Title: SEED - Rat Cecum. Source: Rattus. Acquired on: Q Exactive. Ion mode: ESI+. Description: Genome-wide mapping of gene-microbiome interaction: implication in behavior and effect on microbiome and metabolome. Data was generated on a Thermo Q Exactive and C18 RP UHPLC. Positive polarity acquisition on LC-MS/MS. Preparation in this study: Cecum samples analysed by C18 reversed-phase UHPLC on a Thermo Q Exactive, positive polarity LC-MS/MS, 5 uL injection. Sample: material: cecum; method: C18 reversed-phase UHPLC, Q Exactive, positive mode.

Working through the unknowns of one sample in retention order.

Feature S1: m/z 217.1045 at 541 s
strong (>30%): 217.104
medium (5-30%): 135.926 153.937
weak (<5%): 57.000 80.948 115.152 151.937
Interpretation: Likely inorganic or metal-containing ion. Estimated probability 0.80.

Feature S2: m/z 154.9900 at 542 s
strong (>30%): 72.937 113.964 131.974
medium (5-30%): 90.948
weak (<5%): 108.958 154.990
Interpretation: Likely inorganic or metal-containing ion. Estimated probability 0.80.

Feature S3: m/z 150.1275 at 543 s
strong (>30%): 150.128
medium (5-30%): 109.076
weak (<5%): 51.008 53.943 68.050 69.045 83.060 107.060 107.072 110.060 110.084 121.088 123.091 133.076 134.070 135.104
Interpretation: Composition C10H16N+; not identified further.

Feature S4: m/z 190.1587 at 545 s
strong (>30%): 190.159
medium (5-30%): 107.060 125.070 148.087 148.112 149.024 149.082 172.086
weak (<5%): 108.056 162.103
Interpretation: Composition C13H20N+; not identified further. This scan alone may not settle the call.

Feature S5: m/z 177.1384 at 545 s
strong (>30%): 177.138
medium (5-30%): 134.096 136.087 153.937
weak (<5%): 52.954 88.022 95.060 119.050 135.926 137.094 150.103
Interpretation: Best ion formula, uncertain: C11H17N2+.

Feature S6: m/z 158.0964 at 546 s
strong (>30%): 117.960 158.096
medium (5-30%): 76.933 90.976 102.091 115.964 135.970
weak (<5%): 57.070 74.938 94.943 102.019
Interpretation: Likely inorganic or metal-containing ion. Estimated probability 0.80.

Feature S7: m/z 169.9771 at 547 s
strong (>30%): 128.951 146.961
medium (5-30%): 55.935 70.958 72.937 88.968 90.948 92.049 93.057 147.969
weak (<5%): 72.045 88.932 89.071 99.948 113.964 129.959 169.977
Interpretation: Likely inorganic or metal-containing ion. Estimated probability 0.80.

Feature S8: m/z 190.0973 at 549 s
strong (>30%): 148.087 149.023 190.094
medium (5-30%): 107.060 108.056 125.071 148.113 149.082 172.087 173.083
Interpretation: Neutral losses: H2O to 172.087, C2H2O to 148.087. By mass alone: 148.087 C8H10N3+, 125.071 C6H9N2O+, 108.056 C5H6N3+, 107.060 C6H7N2+. No formula scored well. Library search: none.

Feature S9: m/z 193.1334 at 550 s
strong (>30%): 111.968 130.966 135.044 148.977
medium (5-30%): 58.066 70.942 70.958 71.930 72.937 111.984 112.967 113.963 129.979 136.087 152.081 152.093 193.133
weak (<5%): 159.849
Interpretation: Best ion formula, uncertain: C11H17N2O+. This scan alone may not settle the call. Much of the strong signal is not assigned to this ion.

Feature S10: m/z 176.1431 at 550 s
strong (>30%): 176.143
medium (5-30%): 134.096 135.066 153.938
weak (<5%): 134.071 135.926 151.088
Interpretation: Best ion formula, uncertain: C12H18N+.

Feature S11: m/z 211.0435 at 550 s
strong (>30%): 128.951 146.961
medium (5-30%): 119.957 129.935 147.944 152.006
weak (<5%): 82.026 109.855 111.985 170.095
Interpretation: Likely inorganic or metal-containing ion. Estimated probability 0.80.

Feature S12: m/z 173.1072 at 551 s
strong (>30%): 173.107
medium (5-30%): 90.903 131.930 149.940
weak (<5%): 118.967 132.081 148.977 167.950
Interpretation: Likely inorganic or metal-containing ion. Estimated probability 0.80.

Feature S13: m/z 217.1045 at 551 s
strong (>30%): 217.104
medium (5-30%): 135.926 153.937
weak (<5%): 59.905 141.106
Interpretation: Likely inorganic or metal-containing ion. This scan alone may not settle the call. Estimated probability 0.78.

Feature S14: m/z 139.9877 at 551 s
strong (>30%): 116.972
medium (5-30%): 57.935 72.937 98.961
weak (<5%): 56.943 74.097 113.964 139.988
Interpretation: Reads as nickel adduct ion (NiC4H6N2+). Estimated probability 0.60.

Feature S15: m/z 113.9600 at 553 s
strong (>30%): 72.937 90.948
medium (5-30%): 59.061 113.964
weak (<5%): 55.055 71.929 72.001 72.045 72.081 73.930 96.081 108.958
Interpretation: Likely inorganic or metal-containing ion. Estimated probability 0.80.

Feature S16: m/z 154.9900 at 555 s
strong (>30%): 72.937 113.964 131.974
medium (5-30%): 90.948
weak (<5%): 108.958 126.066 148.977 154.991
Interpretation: Likely inorganic or metal-containing ion. Estimated probability 0.80.

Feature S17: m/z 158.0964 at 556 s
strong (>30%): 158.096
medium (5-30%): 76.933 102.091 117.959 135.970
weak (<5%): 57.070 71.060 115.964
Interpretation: Likely inorganic or metal-containing ion. Estimated probability 0.80.

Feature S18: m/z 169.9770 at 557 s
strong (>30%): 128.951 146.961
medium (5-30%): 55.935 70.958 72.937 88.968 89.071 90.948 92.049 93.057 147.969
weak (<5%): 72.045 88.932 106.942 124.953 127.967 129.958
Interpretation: Likely inorganic or metal-containing ion. Estimated probability 0.80.

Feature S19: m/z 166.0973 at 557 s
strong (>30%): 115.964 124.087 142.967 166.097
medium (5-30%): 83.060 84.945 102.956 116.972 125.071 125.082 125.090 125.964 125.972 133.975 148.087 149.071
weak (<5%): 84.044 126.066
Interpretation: C8H12N3O+; most likely C8H11N3O as [M+H]+. No structure assigned.

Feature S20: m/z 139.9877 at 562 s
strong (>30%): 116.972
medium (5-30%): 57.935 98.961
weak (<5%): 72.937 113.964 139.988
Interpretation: Likely inorganic or metal-containing ion. Estimated probability 0.80.

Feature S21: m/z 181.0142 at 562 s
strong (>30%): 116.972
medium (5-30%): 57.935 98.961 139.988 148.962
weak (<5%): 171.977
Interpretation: Likely inorganic or metal-containing ion. Estimated probability 0.80.

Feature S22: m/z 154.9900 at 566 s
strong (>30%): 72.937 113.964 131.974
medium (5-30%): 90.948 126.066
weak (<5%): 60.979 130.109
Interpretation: Likely inorganic or metal-containing ion. Estimated probability 0.80.

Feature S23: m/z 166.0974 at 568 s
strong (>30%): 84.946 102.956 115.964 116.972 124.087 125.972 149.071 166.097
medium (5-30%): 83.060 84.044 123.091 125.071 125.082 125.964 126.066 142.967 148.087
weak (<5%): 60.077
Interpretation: C8H12N3O+; most likely C8H11N3O as [M+H]+. No structure assigned.

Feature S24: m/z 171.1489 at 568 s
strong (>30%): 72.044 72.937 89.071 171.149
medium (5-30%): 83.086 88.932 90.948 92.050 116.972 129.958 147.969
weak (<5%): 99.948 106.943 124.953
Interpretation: Tentatively 3-Cyclohexyl-1,1-dimethylurea, CN(C)C(=O)NC1CCCCC1 (C9H18N2O, [M+H]+). Estimated probability 0.58.
Annotated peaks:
- m/z 171.149 C9H19N2O+ precursor
- m/z 92.050 C6H6N+ loss of C3H13NO
- m/z 89.071 C3H9N2O+ loss of C6H10
- m/z 83.086 C6H11+ loss of C3H8N2O
- m/z 72.044 C3H6NO+ loss of C6H13N
Candidates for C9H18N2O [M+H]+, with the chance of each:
- 3-Cyclohexyl-1,1-dimethylurea, CN(C)C(=O)NC1CCCCC1 58%
- not listed 42%

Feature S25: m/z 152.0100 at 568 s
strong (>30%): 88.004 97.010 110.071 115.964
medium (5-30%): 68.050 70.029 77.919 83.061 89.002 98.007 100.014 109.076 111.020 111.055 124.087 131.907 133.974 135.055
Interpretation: By mass alone: 70.029 C3H4NO+, 68.050 C4H6N+. No formula scored well. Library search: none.
